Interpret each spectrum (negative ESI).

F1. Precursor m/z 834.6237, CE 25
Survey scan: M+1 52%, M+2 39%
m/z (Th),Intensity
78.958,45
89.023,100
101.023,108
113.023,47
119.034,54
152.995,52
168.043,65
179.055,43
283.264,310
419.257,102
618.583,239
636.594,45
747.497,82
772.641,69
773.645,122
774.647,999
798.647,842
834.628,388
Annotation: Likely the lipid HexCer 40:1;O3 (C46H89NO9, [M+Cl]-). Another ion of the same compound would help confirm this. (p = 0.82). RT = 12.0 min.
Assigned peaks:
  119.034 C4H7O4-
  152.995 C4H6ClO4-
  168.043 C5H11ClNO3-
  179.055 C6H11O6-
  283.264 C18H35O2-
  419.257 C22H40ClO5-
  618.583 C40H76NO3-
  636.594 C40H78NO4-
  774.647 C44H88NO9-
  798.647 C46H88NO9-
  834.628 precursor

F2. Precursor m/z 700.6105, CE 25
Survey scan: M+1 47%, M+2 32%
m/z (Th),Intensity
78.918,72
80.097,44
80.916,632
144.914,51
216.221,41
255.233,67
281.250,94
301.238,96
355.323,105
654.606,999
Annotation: The ion is C41H82NO7-. A better scan would help confirm this. RT = 12.4 min

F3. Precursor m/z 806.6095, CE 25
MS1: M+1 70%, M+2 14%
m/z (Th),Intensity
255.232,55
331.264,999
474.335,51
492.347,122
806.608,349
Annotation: Tentatively the lipid PE O-42:5 (C47H86NO7P, [M-H]-). (p = 0.62). RT = 12.6 min.
Assigned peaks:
  255.232 C16H31O2-
  331.264 C22H35O2-
  474.335 C25H49NO5P-
  806.608 precursor

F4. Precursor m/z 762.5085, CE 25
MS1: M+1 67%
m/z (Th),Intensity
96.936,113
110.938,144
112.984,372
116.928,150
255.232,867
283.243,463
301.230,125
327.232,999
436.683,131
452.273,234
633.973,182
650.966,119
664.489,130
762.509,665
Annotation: The ion is C43H73NO8P-. A better scan would help confirm this. RT = 12.4 min

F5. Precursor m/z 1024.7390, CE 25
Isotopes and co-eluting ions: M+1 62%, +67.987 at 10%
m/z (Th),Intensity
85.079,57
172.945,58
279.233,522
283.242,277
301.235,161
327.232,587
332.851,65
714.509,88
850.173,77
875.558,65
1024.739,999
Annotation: C61H103NO9P-; most likely C61H104NO9P as [M-H]-. No structure assigned. (p = 0.78). RT = 12.2 min.
Possible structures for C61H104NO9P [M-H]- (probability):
  CCC=CCC=CCC=CCC=CCC=CCC=CCCC(=O)OC(COC(=O)CCCCCCCC=CCC=CCCCCC)COP(=O)(O)OCCNC(=O)CCCCCCCCCCCCCCC (22%)
  CCC=CCC=CCC=CCC=CCC=CCC=CCCC(=O)OC(COC(=O)CCCCCCCC=CC=CCCCCCC)COP(=O)(O)OCCNC(=O)CCCCCCCCCCCCCCC (9%)
  CCC=CCC=CCC=CCC=CCC=CCC=CCCC(=O)OCC(COP(=O)(O)OCCNC(=O)CCCCCCCCCCCCCCC)OC(=O)CCCCCCCC=CCC=CCCCCC (7%)
  CCC=CCC=CCC=CCC=CCC=CCC=CCCC(=O)OCC(COP(=O)(O)OCCNC(=O)CCCCCCCCCCC)OC(=O)CCCCCCCCCCCC=CCC=CCCCCC (5%)
  CCC=CCC=CCC=CCC=CCC=CCC=CCCC(=O)NCCOP(=O)(O)OCC(COC(=O)CCCCCCCC=CC=CCCCCCC)OC(=O)CCCCCCCCCCCCCCC (3%)
  something else (54%)
Assigned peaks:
  279.233 C18H31O2-
  283.242 C21H31-
  327.232 C22H31O2-
  1024.739 precursor

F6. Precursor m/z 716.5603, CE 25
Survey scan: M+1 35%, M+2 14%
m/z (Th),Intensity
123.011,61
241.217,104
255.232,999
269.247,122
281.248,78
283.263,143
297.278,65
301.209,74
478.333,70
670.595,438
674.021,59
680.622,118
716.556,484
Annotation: Best ion formula, uncertain: C40H79NO7P-. (p = 0.56). RT = 12.3 min.
Assigned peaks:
  241.217 C15H29O2-
  255.232 C16H31O2-
  281.248 C18H33O2-
  283.263 C18H35O2-
  716.556 precursor

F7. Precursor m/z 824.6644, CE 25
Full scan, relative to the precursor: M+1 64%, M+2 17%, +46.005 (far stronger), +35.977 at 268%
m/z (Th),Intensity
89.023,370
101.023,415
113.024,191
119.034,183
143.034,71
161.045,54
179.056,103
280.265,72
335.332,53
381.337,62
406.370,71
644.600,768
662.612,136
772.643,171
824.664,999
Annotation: The ion is C48H90NO9-. (p = 0.97). RT = 12.0 min.
Assigned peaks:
  89.023 C3H5O3-
  101.023 C4H5O3-
  113.024 C5H5O3-
  119.034 C4H7O4-
  143.034 C6H7O4-
  161.045 C6H9O5-
  179.056 C6H11O6-
  280.265 C18H34NO-
  335.332 C23H43O-
  381.337 C24H45O3-
  406.370 C26H48NO2-
  824.664 precursor

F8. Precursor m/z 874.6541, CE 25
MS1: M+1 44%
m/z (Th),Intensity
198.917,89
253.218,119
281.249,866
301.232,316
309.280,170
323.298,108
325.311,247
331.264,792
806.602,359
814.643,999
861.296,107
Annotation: Best ion formula, uncertain: C48H93NO10P-. (p = 0.84). RT = 12.5 min.
Assigned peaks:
  281.249 C18H33O2-
  309.280 C20H37O2-
  325.311 C21H41O2-
  331.264 C22H35O2-

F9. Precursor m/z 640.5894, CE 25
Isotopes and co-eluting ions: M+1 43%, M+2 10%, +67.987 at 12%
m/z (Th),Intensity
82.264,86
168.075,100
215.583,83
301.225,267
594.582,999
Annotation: The ion is C39H78NO5-. Likely class: Sphingolipids. (p = 0.98). RT = 12.6 min.
Assigned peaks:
  594.582 C38H76NO3-

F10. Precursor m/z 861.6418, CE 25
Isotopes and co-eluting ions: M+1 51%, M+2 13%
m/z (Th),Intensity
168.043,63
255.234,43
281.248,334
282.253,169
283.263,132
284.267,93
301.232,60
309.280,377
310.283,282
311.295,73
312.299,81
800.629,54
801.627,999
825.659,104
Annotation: Best ion formula, uncertain: C47H91NO10P-. What was isolated is the M+1 isotope of that ion. RT = 12.1 min

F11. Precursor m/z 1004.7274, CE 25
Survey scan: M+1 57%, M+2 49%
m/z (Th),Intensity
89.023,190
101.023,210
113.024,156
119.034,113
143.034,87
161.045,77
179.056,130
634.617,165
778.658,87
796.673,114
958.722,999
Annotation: The ion is C54H102NO15-. RT = 12.4 min

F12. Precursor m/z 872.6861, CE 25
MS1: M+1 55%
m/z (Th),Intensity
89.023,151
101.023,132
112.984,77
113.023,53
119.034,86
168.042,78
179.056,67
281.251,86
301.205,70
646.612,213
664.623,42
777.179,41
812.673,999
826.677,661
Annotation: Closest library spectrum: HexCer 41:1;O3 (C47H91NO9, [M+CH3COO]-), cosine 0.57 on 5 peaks; too weak to name it. RT = 12.6 min

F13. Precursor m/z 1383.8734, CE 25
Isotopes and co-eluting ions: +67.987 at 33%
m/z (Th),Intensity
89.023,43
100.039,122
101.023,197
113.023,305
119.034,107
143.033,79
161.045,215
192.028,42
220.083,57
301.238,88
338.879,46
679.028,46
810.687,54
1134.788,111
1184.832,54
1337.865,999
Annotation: Best ion formula, uncertain: C69H127N2O25-. The call may need more than this one scan. (p = 0.77). RT = 12.4 min.
Assigned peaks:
  100.039 C4H6NO2-
  113.023 C5H5O3-
  119.034 C4H7O4-
  161.045 C6H9O5-
  220.083 C8H14NO6-
  301.238 C17H33O4-
  1134.788 C60H112NO18-
  1337.865 C68H125N2O23-

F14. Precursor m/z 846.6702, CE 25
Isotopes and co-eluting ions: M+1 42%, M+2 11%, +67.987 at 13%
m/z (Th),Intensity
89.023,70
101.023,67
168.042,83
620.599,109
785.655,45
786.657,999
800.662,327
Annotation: The ion is C47H92NO11-. A better scan would help confirm this. (p = 0.90). RT = 12.5 min.
Assigned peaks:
  101.023 C4H5O3-
  620.599 C40H78NO3-
  800.662 C46H90NO9-

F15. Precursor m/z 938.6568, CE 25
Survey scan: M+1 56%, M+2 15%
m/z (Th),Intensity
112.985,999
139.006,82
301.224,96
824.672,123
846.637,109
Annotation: Likely the lipid HexCer 42:2;O3 (C48H91NO9, [M+CF3COO]-). Another ion of the same compound would help confirm this. (p = 0.87). RT = 12.0 min.
Assigned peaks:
  112.985 C2F3O2-
  846.637 C48H88F2O9-•

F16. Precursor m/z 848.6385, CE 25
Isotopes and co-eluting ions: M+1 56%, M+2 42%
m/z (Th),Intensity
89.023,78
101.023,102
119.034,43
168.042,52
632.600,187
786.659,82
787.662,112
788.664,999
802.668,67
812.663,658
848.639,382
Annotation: Likely the lipid HexCer 41:1;O3 (C47H91NO9, [M+Cl]-). Another ion of the same compound would help confirm this. (p = 0.81). RT = 12.6 min.
Assigned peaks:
  89.023 C3H5O3-
  119.034 C4H7O4-
  632.600 C41H78NO3-
  788.664 C45H90NO9-
  812.663 C47H90NO9-
  848.639 precursor

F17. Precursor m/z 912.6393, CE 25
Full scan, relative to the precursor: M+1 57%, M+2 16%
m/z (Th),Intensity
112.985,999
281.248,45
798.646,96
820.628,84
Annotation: Likely the lipid HexCer 40:1;O3 (C46H89NO9, [M+CF3COO]-). Another ion of the same compound would help confirm this. (p = 0.82). RT = 12.1 min.
Assigned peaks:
  112.985 C2F3O2-
  281.248 C18H33O2-

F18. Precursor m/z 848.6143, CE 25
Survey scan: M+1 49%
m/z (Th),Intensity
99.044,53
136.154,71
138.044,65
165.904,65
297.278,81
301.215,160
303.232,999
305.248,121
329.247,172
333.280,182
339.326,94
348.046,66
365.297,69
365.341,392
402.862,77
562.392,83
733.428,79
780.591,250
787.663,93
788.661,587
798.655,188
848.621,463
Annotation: Likely the lipid PE 44:5 (C49H88NO8P, [M-H]-). (p = 0.89). RT = 12.3 min.
Assigned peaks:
  303.232 C20H31O2-
  305.248 C20H33O2-
  329.247 C22H33O2-
  333.280 C22H37O2-
  339.326 C22H43O2-
  365.341 C24H45O2-
  780.591 C45H83NO7P-
  848.621 precursor

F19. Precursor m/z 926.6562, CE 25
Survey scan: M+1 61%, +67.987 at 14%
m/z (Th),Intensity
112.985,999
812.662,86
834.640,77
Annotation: Tentatively the lipid HexCer 41:1;O3 (C47H91NO9, [M+CF3COO]-). Another ion of the same compound would help confirm this. (p = 0.66). RT = 12.6 min.
Assigned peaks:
  112.985 C2F3O2-

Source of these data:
Sample origin: Mus musculus
Instrument: Thermo Q Exactive Plus Orbitrap
Genotype: wild type
Time: 3 h NAC
Method: negative mode, reversed phase C18
Treatment: 24 h fasting then N-acetylcysteine
Material: liver
Study: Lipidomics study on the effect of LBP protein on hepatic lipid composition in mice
